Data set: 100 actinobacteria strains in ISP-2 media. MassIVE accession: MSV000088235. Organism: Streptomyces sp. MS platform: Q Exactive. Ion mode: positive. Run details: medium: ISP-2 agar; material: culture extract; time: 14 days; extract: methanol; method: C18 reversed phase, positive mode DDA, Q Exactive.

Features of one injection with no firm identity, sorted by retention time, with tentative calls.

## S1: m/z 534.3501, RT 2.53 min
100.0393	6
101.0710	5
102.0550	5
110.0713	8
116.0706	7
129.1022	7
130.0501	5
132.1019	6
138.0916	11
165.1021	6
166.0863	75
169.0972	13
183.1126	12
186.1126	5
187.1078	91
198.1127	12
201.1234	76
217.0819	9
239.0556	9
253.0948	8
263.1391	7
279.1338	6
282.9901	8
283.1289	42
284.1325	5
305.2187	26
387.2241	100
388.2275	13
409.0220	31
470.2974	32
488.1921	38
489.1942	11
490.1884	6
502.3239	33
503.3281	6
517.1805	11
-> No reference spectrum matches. No formula scored well. Mass differences fit CH4O to 502.3239. Small ions: 169.0972 C8H13N2O2+, 138.0916 C8H12NO+, 132.1019 C6H14NO2+, 129.1022 C6H13N2O+, 116.0706 C5H10NO2+, 110.0713 C5H8N3+, 101.0710 C4H9N2O+, 100.0393 C4H6NO2+.

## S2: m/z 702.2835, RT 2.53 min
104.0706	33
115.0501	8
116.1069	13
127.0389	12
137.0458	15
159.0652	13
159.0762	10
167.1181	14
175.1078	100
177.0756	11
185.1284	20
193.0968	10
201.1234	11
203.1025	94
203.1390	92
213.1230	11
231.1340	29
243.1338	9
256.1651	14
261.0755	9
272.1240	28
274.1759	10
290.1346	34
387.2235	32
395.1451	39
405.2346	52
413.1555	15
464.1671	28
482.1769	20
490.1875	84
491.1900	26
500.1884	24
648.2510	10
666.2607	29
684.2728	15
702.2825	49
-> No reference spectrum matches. Candidate ion formulas, none certain: C39H37FN7O5+ 0.34. Mass differences fit H2O to 684.2728, 2 H2O to 666.2607. Small ions: 167.1181 C9H15N2O+, 159.0762 C6H11N2O3+, 137.0458 C5H5N4O+, 127.0389 C6H7O3+, 115.0501 C4H7N2O2+, 104.0706 C4H10NO2+.

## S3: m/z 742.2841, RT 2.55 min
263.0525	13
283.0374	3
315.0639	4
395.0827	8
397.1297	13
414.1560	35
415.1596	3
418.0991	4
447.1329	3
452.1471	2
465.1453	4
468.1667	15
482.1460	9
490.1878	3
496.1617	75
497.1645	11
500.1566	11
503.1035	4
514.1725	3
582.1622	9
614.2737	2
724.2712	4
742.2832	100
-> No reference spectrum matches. Candidate ion formulas, none certain: C39H45NNaO12+ 0.34.

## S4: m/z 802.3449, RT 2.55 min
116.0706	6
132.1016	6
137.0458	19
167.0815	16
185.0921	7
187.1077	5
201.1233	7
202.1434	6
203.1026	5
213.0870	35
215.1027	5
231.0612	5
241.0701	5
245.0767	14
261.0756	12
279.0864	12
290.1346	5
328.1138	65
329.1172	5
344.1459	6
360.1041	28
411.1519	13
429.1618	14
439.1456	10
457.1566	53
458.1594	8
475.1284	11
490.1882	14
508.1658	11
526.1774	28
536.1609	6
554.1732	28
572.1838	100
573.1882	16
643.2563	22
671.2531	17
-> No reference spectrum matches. No formula scored well. Small ions: 167.0815 C8H11N2O2+, 137.0458 C5H5N4O+, 116.0706 C5H10NO2+.

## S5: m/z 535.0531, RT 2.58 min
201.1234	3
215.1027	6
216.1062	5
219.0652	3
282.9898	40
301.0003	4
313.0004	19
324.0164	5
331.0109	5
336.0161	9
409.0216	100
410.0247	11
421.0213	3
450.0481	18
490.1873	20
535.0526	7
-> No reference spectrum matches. Candidate ion formulas, none certain: C17H20N4O12PS+ 0.21.

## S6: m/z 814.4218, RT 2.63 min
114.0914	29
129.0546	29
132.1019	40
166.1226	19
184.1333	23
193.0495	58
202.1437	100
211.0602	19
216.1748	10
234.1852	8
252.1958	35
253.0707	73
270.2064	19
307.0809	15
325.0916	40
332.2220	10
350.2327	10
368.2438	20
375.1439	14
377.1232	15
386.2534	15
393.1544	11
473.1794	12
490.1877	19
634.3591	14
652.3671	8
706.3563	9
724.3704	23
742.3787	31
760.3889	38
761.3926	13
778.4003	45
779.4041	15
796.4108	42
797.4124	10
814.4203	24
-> Best ion formula, uncertain: C40H64NO16+.

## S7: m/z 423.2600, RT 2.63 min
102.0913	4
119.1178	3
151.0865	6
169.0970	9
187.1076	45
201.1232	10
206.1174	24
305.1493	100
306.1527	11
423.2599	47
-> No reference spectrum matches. Candidate ion formulas, none certain: C21H35N4O5+ 0.32. Small ions: 151.0865 C8H11N2O+.

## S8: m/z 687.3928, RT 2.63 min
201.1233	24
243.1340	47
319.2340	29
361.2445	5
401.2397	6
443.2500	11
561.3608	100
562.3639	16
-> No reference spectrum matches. No formula scored well.
